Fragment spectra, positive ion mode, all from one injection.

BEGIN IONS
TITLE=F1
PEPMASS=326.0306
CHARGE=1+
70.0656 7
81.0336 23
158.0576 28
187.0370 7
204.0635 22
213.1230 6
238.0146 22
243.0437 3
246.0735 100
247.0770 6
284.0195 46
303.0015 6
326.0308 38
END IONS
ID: Ion C11H13NNaO7S+, likely [M+Na]+ of C11H13NO7S; structure open. This ion alone may not settle the call. tR 38 s.
Peak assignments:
- 70.0656: C4H8N+
- 81.0336: C5H5O+
- 158.0576: C8H9NNaO+
- 187.0370: C9H8NaO3+
- 204.0635: C9H11NNaO3+
- 238.0146: C8H9NNaO4S+ (C3H4O3 lost)
- 246.0735: C11H13NNaO4+ (SO3 lost)
- 284.0195: C9H11NNaO6S+ (C2H2O lost)
- 326.0308: C11H13NNaO7S+ precursor

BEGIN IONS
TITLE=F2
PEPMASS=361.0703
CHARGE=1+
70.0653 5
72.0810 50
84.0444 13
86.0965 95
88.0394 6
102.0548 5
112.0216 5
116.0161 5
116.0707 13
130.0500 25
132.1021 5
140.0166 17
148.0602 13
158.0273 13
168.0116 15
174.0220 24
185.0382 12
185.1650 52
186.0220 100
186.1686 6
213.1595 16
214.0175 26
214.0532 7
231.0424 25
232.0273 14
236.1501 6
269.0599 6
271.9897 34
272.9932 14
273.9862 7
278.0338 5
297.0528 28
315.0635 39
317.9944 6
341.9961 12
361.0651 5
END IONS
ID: Best ion formula, uncertain: C13H17N2O8S+. This ion alone may not settle the call. tR 39 s.
Peak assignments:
- 70.0653: C4H8N+
- 72.0810: C4H10N+
- 84.0444: C4H6NO+
- 86.0965: C5H12N+
- 88.0394: C3H6NO2+
- 102.0548: C4H8NO2+
- 112.0216: C5H6NS+
- 116.0161: C4H6NOS+
- 116.0707: C5H10NO2+
- 130.0500: C5H8NO3+
- 140.0166: C6H6NOS+
- 148.0602: C5H10NO4+
- 158.0273: C6H8NO2S+
- 168.0116: C7H6NO2S+
- 174.0220: C6H8NO3S+
- 185.0382: C7H9N2O2S+
- 186.0220: C7H8NO3S+
- 214.0175: C8H8NO4S+
- 214.0532: C9H12NO3S+
- 231.0424: C8H11N2O4S+
- 232.0273: C8H10NO5S+
- 269.0599: C11H13N2O4S+ (C2H4O4 lost)
- 278.0338: C9H12NO7S+ (C4H5NO lost)
- 297.0528: C12H13N2O5S+ (CH2O2 + H2O lost)
- 315.0635: C12H15N2O6S+ (CH2O2 lost)

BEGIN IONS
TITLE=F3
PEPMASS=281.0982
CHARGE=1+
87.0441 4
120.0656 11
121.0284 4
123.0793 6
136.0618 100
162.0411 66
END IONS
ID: [M+H]+ of C10H12N6O4; best candidate, uncertain: 3-hydroxy-2-(7H-purin-6-ylcarbamoylamino)butanoic acid, CC(O)C(NC(=O)Nc1ncnc2nc[nH]c12)C(=O)O. tR 42 s.
Peak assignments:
- 120.0656: C4H10NO3+
- 136.0618: C5H6N5+
- 162.0411: C6H4N5O+
Ranked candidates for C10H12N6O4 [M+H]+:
- 3-hydroxy-2-(7H-purin-6-ylcarbamoylamino)butanoic acid, CC(O)C(NC(=O)Nc1ncnc2nc[nH]c12)C(=O)O: 0.66
- none of these: 0.34

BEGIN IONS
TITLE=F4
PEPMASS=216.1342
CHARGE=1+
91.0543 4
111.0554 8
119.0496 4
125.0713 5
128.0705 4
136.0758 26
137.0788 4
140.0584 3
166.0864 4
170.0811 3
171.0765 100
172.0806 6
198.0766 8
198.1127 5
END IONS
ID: Ion C9H18N3O3+, likely [M+H]+ of C9H17N3O3; structure open. tR 42 s.
Peak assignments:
- 111.0554: C5H7N2O+
- 125.0713: C6H9N2O+ (C3H9NO2 lost)
- 128.0705: C6H10NO2+ (C3H8N2O lost)
- 136.0758: C8H10NO+ (CH8N2O2 lost)
- 171.0765: C7H11N2O3+ (C2H7N lost)

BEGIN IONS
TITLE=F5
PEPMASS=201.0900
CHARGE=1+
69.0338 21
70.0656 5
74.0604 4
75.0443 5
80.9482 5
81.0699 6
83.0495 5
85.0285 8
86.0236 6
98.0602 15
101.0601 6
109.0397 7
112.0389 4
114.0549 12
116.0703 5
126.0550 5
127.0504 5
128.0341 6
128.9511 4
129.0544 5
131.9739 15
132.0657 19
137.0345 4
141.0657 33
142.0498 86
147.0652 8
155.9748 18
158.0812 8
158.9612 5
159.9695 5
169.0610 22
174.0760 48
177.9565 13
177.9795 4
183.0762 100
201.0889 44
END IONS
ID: Best ion formula, uncertain: C13H13O2+. May be an in-source fragment. Much of the strong signal is not assigned to this ion. tR 45 s.

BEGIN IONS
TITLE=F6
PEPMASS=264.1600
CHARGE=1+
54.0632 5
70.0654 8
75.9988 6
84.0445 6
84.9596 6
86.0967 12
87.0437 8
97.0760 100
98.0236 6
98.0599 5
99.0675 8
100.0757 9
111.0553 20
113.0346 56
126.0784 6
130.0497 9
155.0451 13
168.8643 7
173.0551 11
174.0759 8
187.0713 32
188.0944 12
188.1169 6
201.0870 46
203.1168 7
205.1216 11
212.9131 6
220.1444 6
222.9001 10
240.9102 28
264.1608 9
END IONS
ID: Best ion formula, uncertain: C15H22NO3+. This spectrum alone may not be enough to confirm it. Much of the strong signal is not assigned to this ion. tR 46 s.

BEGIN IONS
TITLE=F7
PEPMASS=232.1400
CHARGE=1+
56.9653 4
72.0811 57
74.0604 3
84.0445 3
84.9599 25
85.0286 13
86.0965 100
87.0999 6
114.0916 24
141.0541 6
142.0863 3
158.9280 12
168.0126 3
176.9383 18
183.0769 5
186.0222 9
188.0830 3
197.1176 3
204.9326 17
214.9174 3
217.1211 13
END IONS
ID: Formula: undetermined. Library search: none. tR 55 s.

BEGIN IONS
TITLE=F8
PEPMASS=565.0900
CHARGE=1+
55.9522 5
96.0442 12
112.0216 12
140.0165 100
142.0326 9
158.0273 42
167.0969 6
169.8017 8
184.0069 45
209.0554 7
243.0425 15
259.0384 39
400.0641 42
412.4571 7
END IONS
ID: Ranked ion formulas (unconfirmed): C27H21N2O10S+ 0.09. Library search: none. tR 59 s.

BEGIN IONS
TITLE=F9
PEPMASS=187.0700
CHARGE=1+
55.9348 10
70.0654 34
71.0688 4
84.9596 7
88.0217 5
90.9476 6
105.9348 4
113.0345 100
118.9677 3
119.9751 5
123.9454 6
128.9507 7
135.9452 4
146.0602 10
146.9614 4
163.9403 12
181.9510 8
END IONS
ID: Small ions: 113.0345 C4H5N2O2+, 70.0654 C4H8N+. Commonly read as 70.0654 (proline immonium), though other structures fit. Formula: undetermined. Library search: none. tR 63 s.

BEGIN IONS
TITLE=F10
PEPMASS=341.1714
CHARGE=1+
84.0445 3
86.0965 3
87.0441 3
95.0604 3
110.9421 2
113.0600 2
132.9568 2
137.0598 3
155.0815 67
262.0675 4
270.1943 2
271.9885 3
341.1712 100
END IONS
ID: Small ions: 95.0604 C5H7N2+. Ranked ion formulas (unconfirmed): C16H25N2O6+ 0.17; C17H21N6O2+ 0.12. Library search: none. tR 64 s.

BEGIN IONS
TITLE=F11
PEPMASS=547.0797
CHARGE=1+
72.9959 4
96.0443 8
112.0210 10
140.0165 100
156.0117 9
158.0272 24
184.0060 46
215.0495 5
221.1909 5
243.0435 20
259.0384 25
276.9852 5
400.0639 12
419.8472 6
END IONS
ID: Ranked ion formulas (unconfirmed): C27H19N2O9S+ 0.10. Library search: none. tR 67 s.

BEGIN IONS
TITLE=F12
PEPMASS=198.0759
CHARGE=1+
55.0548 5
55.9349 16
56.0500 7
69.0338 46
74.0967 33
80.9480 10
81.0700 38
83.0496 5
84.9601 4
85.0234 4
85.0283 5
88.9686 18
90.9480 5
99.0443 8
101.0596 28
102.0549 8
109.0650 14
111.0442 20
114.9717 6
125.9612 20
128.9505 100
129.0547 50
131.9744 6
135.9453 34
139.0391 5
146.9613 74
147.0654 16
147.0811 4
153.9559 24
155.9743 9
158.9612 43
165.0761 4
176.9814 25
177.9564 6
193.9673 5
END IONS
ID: Best ion formula, uncertain: C9H12NO4+. Much of the strong signal is not assigned to this ion. tR 69 s.

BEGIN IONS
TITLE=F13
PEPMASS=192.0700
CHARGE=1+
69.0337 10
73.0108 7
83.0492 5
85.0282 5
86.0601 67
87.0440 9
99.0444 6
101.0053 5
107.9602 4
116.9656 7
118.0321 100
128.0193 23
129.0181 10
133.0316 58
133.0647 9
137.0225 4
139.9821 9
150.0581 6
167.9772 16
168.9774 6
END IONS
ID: Small ions: 99.0444 C5H7O2+, 87.0440 C4H7O2+, 86.0601 C4H8NO+, 69.0337 C4H5O+. Formula: undetermined. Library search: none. tR 69 s.

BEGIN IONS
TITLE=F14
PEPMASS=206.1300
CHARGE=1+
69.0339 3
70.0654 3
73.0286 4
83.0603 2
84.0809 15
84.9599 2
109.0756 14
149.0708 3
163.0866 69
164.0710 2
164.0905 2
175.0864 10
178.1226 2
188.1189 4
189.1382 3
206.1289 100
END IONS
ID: Small ions: 109.0756 C6H9N2+, 84.0809 C5H10N+. Commonly read as 84.0809 (lysine or pipecolate immonium), though other structures fit. Formula: undetermined. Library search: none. tR 83 s.

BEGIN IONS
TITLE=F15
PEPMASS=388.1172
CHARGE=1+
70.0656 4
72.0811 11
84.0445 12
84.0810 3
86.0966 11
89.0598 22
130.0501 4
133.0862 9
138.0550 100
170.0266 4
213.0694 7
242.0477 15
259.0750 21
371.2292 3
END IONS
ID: Best ion formula, uncertain: C15H22N3O7S+. tR 83 s.
Peak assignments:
- 72.0811: C4H10N+
- 84.0445: C4H6NO+
- 86.0966: C5H12N+
- 89.0598: C4H9O2+
- 133.0862: C6H13O3+
- 138.0550: C7H8NO2+
- 170.0266: C7H8NO2S+
- 213.0694: C9H13N2O2S+
- 242.0477: C10H12NO4S+
- 259.0750: C10H15N2O4S+

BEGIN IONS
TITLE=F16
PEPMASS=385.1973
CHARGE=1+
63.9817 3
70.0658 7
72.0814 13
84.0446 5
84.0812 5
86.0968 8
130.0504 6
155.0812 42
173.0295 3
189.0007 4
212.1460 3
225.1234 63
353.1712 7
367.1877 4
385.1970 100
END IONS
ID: Neutral losses: CH4O to 353.1712. Ranked ion formulas (unconfirmed): C18H29N2O7+ 0.67. Top candidate: [M+H]+ of C18H28N2O7. If C18H29N2O7+: assigned ions: 367.1877 C18H27N2O6+, 353.1712 C17H25N2O6+, 225.1234 C11H17N2O3+, 155.0812 C7H11N2O2+, 130.0504 C5H8NO3+, 86.0968 C5H12N+, 84.0812 C5H10N+, 84.0446 C4H6NO+, 72.0814 C4H10N+, 70.0658 C4H8N+. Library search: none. tR 89 s.

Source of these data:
Source given for the study: environmental samples
Acquired on: Q Exactive
Preparation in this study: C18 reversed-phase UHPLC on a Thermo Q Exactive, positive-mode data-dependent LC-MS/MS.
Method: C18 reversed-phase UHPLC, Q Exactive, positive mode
Project: EMP 500 Metabolomics
Tags: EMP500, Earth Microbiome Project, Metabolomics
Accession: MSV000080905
